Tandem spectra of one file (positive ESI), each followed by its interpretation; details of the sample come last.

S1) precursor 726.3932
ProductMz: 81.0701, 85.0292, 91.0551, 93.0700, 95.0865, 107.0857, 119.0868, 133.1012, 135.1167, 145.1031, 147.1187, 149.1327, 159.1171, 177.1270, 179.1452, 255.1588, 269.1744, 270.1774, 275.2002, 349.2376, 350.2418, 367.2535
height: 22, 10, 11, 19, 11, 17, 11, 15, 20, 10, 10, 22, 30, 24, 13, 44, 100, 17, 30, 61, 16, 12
ann: C6H9+, C4H5O2+, C7H7+, C7H9+, C7H11+, C8H11+, -, -, C10H15+, -, -, C11H17+, C12H15+, C12H17O+, -, C14H23O4+, C15H25O4+, -, C18H27O2+, C21H33O4+, -, -
Result: Ion formula probably C33H60NO16+. Estimated probability 0.59. Elutes at 224 s.

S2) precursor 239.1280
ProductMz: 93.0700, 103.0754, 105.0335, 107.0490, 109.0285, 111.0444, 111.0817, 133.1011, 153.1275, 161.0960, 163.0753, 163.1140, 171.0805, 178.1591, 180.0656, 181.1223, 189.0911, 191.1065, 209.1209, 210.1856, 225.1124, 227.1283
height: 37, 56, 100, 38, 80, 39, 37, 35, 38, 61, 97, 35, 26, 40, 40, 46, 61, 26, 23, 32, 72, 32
ann: C7H9+ (loss of C6H10O4), C5H11O2+ (loss of C8H8O2), C7H5O+ (loss of C6H14O3), C7H7O+ (loss of C6H12O3), C6H5O2+ (loss of C7H14O2), C6H7O2+ (loss of C7H12O2), -, -, C10H17O+ (loss of C3H2O3), C11H13O+ (loss of C2H6O3), C10H11O2+ (loss of C3H8O2), -, C12H11O+ (loss of CH8O3), -, -, C11H17O2+ (loss of C2H2O2), C12H13O2+ (loss of CH6O2), C12H15O2+ (loss of CH4O2), -, -, C12H17O4+ (loss of CH2), -
Result: C13H19O4+; most likely C13H18O4 as [M+H]+. No structure assigned. Estimated probability 0.77. Elutes at 227 s.
Structure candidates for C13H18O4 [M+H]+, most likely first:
  methyl (E)-7-(3-hydroxy-5-oxocyclopenten-1-yl)hept-2-enoate, COC(=O)C=CCCCCC1=CC(O)CC1=O: 13%
  CCCC=C1OC(=O)C2=C1CCC(O)C2OC: 5%
  something else: 82%

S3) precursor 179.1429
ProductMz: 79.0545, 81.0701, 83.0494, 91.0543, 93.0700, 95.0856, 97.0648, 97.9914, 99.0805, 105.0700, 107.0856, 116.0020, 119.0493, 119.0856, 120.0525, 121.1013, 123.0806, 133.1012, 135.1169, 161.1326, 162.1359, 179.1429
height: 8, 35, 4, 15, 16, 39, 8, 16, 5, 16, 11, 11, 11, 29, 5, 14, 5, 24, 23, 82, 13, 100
ann: C6H7+ (loss of C6H12O), C6H9+ (loss of C6H10O), C5H7O+ (loss of C7H12), C7H7+ (loss of C5H12O), C7H9+ (loss of C5H10O), C7H11+ (loss of C5H8O), C6H9O+ (loss of C6H10), -, C6H11O+ (loss of C6H8), C8H9+ (loss of C4H10O), C8H11+ (loss of C4H8O), -, -, C9H11+ (loss of C3H8O), -, -, C8H11O+ (loss of C4H8), -, C10H15+ (loss of C2H4O), C12H17+ (loss of H2O), -, C12H19O+ precursor
Result: C12H19O+; most likely C12H18O as [M+H]+. No structure assigned. Estimated probability 0.83. Elutes at 229 s.

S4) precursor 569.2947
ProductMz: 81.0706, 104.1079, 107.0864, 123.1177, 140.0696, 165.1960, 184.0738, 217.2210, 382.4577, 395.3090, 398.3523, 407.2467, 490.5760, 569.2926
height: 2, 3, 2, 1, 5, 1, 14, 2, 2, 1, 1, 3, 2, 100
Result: Fragments with one fitting formula: 123.1177 C9H15+, 107.0864 C8H11+, 104.1079 C5H14NO+, 81.0706 C6H9+. Possible markers: 104.1079 (choline). Elutes at 225 s.

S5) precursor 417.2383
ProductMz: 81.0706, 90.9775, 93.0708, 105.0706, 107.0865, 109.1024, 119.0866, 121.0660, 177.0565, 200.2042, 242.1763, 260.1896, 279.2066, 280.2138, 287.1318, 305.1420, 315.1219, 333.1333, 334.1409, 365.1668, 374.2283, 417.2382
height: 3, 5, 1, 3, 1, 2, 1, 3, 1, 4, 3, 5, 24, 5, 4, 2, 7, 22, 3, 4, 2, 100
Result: Fragments with one fitting formula: 107.0865 C8H11+, 105.0706 C8H9+, 93.0708 C7H9+, 81.0706 C6H9+. Elutes at 228 s.

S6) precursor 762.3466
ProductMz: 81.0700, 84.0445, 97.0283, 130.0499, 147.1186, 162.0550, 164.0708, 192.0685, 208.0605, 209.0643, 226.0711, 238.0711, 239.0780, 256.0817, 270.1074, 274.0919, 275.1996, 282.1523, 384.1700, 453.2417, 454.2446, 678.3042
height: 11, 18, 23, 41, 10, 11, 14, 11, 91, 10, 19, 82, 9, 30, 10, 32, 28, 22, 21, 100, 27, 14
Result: Fragments with one fitting formula: 130.0499 C5H8NO3+, 84.0445 C4H6NO+, 81.0700 C6H9+. Possible markers: 84.0445 (glutamate or glutamine fragment). Elutes at 231 s.

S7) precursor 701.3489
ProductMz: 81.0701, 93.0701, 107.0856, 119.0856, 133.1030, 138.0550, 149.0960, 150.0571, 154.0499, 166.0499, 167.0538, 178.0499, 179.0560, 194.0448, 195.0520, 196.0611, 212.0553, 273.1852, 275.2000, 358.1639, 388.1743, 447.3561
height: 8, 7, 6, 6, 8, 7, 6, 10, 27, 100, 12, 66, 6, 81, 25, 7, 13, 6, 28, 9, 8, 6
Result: Tentative formulas, best first: C40H47F2N4O5+ (100% of fragment height). Top candidate: [M+H]+ of C40H46F2N4O5. Assuming C40H47F2N4O5+: main product ions: 358.1639 C20H24NO5+, 275.2000 C18H27O2+, 212.0553 C9H10NO5+, 178.0499 C9H8NO3+, 166.0499 C8H8NO3+, 154.0499 C7H8NO3+, 150.0571 C5H9FNO3+, 149.0960 C10H13O+, 138.0550 C7H8NO2+, 119.0856 C9H11+, 107.0856 C8H11+, 81.0701 C6H9+. Elutes at 232 s.

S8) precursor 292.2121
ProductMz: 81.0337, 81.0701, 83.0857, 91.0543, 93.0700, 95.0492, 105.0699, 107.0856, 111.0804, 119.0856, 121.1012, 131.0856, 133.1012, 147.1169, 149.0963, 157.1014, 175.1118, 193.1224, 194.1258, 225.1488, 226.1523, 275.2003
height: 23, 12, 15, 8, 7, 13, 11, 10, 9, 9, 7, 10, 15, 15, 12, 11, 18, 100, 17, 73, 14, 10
ann: C5H5O+, C6H9+, C6H11+, C7H7+, C7H9+ (loss of C7H21NO5), C6H7O+ (loss of C8H23NO4), C8H9+ (loss of C6H21NO5), C8H11+ (loss of C6H19NO5), C7H11O+ (loss of C7H19NO4), C9H11+ (loss of C5H19NO5), -, C10H11+ (loss of C4H19NO5), -, C11H15+ (loss of C3H15NO5), C10H13O+ (loss of C4H17NO4), C12H13+ (loss of C2H17NO5), C12H15O+ (loss of C2H15NO4), C12H17O2+ (loss of C2H13NO3), -, C13H21O3+ (loss of CH9NO2), -, -
Result: Ion formula probably C14H30NO5+. Another ion of the same compound would help confirm this. Estimated probability 0.89. Elutes at 232 s.

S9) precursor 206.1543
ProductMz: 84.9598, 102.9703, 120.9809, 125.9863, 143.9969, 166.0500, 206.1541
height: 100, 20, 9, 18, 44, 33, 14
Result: Ion formula probably C13H20NO+. Some main peaks are unassigned, so the spectrum may be mixed. Elutes at 228 s.

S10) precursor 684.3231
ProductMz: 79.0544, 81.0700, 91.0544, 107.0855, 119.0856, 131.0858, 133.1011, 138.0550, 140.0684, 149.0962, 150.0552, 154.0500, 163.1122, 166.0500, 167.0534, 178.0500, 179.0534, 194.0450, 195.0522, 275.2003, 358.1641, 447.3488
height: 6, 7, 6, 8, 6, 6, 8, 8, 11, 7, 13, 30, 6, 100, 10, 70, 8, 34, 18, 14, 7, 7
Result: Fragments with one fitting formula: 163.1122 C11H15O+, 131.0858 C10H11+, 119.0856 C9H11+, 107.0855 C8H11+, 91.0544 C7H7+, 81.0700 C6H9+, 79.0544 C6H7+. Elutes at 232 s.

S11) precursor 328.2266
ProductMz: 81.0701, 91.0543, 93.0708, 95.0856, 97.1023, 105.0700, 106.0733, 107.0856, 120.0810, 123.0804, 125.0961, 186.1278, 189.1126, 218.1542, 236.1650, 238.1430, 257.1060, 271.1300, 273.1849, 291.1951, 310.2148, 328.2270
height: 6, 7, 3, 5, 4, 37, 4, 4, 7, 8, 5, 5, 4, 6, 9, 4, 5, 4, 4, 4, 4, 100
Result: Tentative formulas, best first: C21H30NO2+ (71% of fragment height). Top candidate: [M+H]+ of C21H29NO2. Assuming C21H30NO2+: fragment formulas: 310.2148 C21H28NO+, 273.1849 C18H25O2+, 236.1650 C14H22NO2+, 218.1542 C14H20NO+, 186.1278 C13H16N+, 125.0961 C8H13O+, 123.0804 C8H11O+, 120.0810 C8H10N+, 107.0856 C8H11+, 105.0700 C8H9+, 95.0856 C7H11+, 93.0708 C7H9+, 91.0543 C7H7+, 81.0701 C6H9+. Elutes at 230 s.

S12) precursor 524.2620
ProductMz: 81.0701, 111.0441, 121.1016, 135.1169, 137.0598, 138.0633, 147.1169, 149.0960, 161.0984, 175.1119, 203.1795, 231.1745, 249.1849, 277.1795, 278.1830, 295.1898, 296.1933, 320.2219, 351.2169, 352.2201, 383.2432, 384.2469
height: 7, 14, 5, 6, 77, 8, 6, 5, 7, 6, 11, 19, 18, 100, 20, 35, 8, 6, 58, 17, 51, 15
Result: Mass differences fit C2H8NO4P to 383.2432. Fragments with one fitting formula: 147.1169 C11H15+, 135.1169 C10H15+, 81.0701 C6H9+. Elutes at 231 s.

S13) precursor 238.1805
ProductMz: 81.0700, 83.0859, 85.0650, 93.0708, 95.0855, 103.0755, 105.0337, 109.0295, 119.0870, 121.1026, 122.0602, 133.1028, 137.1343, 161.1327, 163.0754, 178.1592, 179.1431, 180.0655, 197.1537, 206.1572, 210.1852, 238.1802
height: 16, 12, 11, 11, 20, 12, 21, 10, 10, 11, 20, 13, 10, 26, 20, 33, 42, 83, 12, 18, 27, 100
ann: C6H9+ (loss of C8H15NO2), C6H11+ (loss of C8H13NO2), C5H9O+ (loss of C9H15NO), C7H9+ (loss of C7H15NO2), C7H11+ (loss of C7H13NO2), C5H11O2+ (loss of C9H13N), C7H5O+ (loss of C7H19NO), -, -, -, C7H8NO+ (loss of C7H16O), -, -, C12H17+ (loss of C2H7NO2), -, C12H20N+ (loss of C2H4O2), C12H19O+ (loss of C2H5NO), -, C12H21O2+ (loss of C2H3N), -, C13H24NO+ (loss of CO), C14H24NO2+ precursor
Result: C14H24NO2+; most likely C14H23NO2 as [M+H]+. No structure assigned. This scan alone may not settle the call. Estimated probability 0.72. Elutes at 229 s.

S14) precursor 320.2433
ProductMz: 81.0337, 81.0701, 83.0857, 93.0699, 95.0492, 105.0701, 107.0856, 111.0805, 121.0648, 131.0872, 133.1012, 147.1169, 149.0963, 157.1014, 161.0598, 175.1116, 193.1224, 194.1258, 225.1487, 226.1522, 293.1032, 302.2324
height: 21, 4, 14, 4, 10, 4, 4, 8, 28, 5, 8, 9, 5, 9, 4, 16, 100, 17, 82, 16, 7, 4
ann: C5H5O+, C6H9+, C6H11+, C7H9+, C6H7O+, C8H9+, C8H11+, C7H11O+, C8H9O+ (loss of C8H25NO4), -, -, C11H15+ (loss of C5H19NO5), C10H13O+ (loss of C6H21NO4), C12H13+ (loss of C4H21NO5), -, C12H15O+ (loss of C4H19NO4), -, -, C13H21O3+ (loss of C3H13NO2), -, -, C16H32NO4+ (loss of H2O)
Result: Ion formula probably C16H34NO5+. This spectrum alone may not be enough to confirm it. Estimated probability 0.73. Elutes at 230 s.

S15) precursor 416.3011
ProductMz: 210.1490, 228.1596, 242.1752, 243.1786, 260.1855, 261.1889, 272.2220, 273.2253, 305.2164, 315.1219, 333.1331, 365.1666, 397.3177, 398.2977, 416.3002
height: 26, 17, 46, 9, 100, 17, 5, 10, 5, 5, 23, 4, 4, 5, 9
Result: Tentative formulas, best first: C22H42NO6+ (52% of fragment height). Assuming C22H42NO6+: main product ions: 272.2220 C15H30NO3+, 260.1855 C13H26NO4+, 242.1752 C13H24NO3+, 228.1596 C12H22NO3+, 210.1490 C12H20NO2+. Elutes at 224 s.

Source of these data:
Sample origin: Zea mays with Bacillus subtilis
Instrument: Q-Exactive
Preparation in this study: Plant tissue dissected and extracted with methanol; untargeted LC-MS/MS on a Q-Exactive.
Extract: methanol
Treatment: Bacillus subtilis inoculation
Material: corn plant tissue
Project: Corn-Bacillus Interaction V
Accession: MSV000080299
